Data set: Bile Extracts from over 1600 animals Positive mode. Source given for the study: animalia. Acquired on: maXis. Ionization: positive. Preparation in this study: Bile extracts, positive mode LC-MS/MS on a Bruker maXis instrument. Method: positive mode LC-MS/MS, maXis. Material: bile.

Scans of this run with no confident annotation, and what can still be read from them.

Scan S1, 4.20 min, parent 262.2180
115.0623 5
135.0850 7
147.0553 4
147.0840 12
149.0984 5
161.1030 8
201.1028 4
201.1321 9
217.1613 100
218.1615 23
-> Best ion formula, uncertain: C17H28NO+. Possibly formed in the source. Much of the strong signal is not assigned to this ion.

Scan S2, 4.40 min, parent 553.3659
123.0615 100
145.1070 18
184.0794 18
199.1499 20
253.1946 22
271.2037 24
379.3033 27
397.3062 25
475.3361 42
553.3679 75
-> Low-mass fragments fit 145.1070 C5H13N4O+.

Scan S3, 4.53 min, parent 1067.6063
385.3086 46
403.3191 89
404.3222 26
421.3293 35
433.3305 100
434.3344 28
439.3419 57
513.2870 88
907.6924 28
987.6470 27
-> Best ion formula, uncertain: C54H97O16S2+. What was isolated is the M+2 isotope of that ion.
